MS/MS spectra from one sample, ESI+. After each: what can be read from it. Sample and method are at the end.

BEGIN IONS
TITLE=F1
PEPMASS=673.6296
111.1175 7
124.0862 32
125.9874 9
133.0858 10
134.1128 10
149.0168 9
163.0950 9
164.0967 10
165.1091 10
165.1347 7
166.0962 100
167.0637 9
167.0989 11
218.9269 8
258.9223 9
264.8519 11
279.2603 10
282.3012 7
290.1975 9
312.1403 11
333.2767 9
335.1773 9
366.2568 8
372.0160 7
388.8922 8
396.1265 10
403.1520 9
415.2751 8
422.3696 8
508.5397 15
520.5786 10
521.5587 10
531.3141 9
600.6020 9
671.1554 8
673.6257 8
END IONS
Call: Low-mass fragments fit 124.0862 C6H10N3+, 111.1175 C8H15+. Formula: undetermined. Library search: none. RT 12.5 min.

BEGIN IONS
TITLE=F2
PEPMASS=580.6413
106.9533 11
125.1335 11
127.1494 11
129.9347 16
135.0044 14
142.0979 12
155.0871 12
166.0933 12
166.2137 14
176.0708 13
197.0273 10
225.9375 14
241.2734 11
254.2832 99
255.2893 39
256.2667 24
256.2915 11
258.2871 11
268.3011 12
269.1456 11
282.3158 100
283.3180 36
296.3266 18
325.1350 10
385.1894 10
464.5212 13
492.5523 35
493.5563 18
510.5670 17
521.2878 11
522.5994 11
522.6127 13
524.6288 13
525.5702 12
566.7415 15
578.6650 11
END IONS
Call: Best ion formula, uncertain: C39H82NO+. This scan alone may not settle the call. RT 12.7 min.

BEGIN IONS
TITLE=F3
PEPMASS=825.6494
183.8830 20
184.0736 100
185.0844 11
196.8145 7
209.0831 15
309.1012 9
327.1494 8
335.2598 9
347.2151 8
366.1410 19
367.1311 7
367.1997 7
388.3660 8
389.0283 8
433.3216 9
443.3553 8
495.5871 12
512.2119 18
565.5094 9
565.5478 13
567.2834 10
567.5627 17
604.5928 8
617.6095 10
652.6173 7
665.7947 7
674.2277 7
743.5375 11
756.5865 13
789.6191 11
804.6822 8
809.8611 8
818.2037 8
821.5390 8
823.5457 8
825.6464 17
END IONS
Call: Best ion formula, uncertain: C47H90N2O7P+. Confidence 0.74. RT 8.3 min.
Assigned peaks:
  m/z 756.5865 C43H83NO7P+ (loss of C4H7N)
  m/z 825.6464 precursor

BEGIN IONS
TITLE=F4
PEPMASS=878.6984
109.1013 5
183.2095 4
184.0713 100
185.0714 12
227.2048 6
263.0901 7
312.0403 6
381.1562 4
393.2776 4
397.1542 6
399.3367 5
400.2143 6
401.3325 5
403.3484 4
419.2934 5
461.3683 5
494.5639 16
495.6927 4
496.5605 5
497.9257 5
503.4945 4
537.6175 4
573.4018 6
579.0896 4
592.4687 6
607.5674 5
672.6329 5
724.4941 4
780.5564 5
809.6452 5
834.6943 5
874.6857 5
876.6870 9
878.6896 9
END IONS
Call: Best ion formula, uncertain: C52H97NO7P+. RT 9.5 min.

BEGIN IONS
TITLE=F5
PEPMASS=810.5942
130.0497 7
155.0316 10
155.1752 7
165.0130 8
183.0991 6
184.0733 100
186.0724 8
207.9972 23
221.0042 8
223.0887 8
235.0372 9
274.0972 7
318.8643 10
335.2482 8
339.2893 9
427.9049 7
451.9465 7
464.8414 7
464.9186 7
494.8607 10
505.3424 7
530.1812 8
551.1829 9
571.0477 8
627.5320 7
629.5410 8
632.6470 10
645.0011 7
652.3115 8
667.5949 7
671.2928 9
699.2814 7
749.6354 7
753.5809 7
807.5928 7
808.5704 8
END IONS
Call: Best ion formula, uncertain: C44H86NNaO8P+. Another ion of the same compound would help confirm this. Confidence 0.52. RT 6.8 min.
Assigned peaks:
  m/z 130.0497 C5H8NO3+
  m/z 155.0316 C5H8NaO4+
  m/z 183.0991 C8H16NaO3+
  m/z 186.0724 C6H13NNaO4+
  m/z 207.9972 C3H8NNaO6P+
  m/z 339.2893 C21H39O3+
  m/z 505.3424 C28H51NaO4P+

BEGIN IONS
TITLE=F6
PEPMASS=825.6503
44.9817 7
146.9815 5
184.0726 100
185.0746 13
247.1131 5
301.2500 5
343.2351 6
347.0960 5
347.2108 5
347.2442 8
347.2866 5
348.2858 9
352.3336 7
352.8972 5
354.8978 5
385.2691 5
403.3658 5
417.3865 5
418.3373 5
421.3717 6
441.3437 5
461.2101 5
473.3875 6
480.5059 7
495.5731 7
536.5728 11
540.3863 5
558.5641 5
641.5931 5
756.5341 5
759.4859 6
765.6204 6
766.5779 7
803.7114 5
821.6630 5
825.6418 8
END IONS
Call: Best ion formula, uncertain: C47H90N2O7P+. RT 9.5 min.
Assigned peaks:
  m/z 247.1131 C18H15O+
  m/z 301.2500 C16H33N2O3+
  m/z 343.2351 C14H36N2O5P+
  m/z 441.3437 C21H50N2O5P+
  m/z 536.5728 C36H74NO+
  m/z 766.5779 C44H81NO7P+ (loss of C3H9N)
  m/z 825.6418 precursor

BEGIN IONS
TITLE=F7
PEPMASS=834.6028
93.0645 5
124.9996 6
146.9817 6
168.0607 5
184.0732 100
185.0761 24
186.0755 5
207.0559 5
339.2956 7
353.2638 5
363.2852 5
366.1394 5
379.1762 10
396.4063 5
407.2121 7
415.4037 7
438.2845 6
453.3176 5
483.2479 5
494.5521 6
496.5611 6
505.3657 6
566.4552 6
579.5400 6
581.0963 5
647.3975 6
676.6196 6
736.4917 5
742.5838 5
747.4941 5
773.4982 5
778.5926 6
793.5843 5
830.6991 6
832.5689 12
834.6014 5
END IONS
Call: Likely formula C48H84NO8P ([M+H]+, ion C48H85NO8P+). Class: Glycerophospholipids. Confidence 0.85. RT 8.3 min.
Assigned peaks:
  m/z 124.9996 C2H6O4P+
  m/z 483.2479 C25H40O7P+
  m/z 505.3657 C27H54O6P+
  m/z 676.6196 C43H82NO4+ (loss of C5H3O4P)
  m/z 736.4917 C41H71NO8P+ (loss of C7H14)
  m/z 747.4941 C43H72O8P+ (loss of C5H13N)
  m/z 834.6014 precursor

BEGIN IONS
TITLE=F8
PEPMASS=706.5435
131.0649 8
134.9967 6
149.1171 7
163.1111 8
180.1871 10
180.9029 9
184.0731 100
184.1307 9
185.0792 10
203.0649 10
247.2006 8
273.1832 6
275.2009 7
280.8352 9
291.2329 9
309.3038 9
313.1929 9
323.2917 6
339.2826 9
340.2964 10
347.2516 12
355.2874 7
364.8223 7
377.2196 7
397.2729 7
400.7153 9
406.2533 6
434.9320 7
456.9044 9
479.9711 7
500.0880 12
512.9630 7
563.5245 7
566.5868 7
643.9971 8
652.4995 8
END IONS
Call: A weak lead: PC 30:0, C38H76NO8P, [M+H]+. This scan alone may not settle the call. Confidence 0.59. RT 7.2 min.
Assigned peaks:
  m/z 149.1171 C7H17O3+
  m/z 163.1111 C11H15O+
  m/z 273.1832 C18H25O2+
  m/z 275.2009 C18H27O2+
  m/z 291.2329 C19H31O2+
  m/z 397.2729 C19H42O6P+
  m/z 566.5868 C37H76NO2+ (loss of CHO6P)

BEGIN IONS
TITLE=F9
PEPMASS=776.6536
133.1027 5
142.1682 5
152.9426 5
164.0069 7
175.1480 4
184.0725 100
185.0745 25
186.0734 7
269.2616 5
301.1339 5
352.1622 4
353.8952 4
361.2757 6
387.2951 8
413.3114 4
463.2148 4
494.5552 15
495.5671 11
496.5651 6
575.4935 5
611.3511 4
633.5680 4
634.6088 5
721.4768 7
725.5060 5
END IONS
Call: Likely the lipid PC O-36:0 (C44H90NO7P, [M+H]+). Confidence 0.74. RT 9.0 min.
Assigned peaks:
  m/z 175.1480 C13H19+
  m/z 634.6088 C41H80NO3+ (loss of C3H11O4P)

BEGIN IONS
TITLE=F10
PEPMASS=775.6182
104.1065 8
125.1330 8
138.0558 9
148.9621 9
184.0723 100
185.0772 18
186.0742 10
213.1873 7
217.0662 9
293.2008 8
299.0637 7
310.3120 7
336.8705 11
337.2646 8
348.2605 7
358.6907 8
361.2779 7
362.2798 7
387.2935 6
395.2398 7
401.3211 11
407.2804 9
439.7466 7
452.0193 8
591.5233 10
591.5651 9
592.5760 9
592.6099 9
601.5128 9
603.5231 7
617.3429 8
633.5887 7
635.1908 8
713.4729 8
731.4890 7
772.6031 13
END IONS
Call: Low-mass fragments fit 138.0558 C7H8NO2+, 125.1330 C9H17+, 104.1065 C5H14NO+. Formula: undetermined. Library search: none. RT 7.4 min.

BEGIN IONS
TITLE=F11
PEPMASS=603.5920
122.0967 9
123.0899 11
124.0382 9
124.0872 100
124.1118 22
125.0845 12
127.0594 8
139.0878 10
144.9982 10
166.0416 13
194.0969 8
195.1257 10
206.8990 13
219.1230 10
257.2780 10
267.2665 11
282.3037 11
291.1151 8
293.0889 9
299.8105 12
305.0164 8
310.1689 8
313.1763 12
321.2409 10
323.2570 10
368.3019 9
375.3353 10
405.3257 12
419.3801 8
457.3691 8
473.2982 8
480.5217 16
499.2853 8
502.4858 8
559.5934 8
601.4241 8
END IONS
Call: Low-mass fragments fit 124.1118 C8H14N+, 122.0967 C8H12N+. Formula: undetermined. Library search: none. RT 9.7 min.

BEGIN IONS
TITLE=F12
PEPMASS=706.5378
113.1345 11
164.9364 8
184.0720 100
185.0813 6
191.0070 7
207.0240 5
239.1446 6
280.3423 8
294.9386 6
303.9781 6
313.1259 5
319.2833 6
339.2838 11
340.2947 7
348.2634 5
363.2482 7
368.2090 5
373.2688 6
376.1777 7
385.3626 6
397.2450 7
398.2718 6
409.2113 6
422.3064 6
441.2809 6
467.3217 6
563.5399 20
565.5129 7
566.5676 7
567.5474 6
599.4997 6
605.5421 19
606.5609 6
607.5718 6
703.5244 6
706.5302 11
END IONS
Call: Best ion formula, uncertain: C38H77NO8P+. Confidence 0.74. RT 7.9 min.
Assigned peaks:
  m/z 185.0813 C9H13O4+
  m/z 319.2833 C18H39O4+
  m/z 563.5399 C37H71O3+ (loss of CH6NO5P)
  m/z 606.5609 C35H77NO4P+ (loss of C3O4)
  m/z 706.5302 precursor

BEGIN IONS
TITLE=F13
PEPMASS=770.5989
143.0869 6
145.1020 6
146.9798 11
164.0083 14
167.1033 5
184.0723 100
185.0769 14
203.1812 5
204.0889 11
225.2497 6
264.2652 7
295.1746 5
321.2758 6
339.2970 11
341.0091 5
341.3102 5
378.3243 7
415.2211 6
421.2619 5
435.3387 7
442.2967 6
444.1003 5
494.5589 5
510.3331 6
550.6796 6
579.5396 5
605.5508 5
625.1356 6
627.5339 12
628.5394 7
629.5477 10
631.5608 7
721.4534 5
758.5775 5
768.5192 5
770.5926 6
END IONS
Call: Best ion formula, uncertain: C42H86NNaO7P+. Another ion of the same compound would help confirm this. Confidence 0.56. RT 7.7 min.
Assigned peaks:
  m/z 145.1020 C11H13+
  m/z 164.0083 C2H8NNaO4P+
  m/z 167.1033 C8H16NaO2+
  m/z 264.2652 C16H35NNa+
  m/z 321.2758 C19H38NaO2+

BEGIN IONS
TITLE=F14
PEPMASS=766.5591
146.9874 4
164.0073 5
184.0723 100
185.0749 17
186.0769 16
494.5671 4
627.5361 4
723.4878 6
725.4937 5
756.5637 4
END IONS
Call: Likely the lipid PC 32:0;O2 (C40H80NO10P, [M+H]+). Confidence 0.74. RT 8.8 min.
Assigned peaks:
  m/z 494.5671 C34H72N+

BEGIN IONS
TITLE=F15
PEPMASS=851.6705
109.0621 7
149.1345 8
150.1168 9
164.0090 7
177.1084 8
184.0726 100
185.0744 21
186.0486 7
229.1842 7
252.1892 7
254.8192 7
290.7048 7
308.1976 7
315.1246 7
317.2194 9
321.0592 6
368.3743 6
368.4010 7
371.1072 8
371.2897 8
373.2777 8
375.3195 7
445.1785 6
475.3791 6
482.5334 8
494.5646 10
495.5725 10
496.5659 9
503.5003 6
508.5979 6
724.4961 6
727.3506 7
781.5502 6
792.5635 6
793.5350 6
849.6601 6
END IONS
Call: A weak lead: PC O-42:5, C50H92NO7P, [M+H]+. The selected precursor is its M+1 isotope peak. Confidence 0.66. RT 9.7 min.

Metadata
Mass spectrometer: maXis
Sample: run type: blank
Data set: WinCF pH Experiments
Tags: cystic fibrosis
Repository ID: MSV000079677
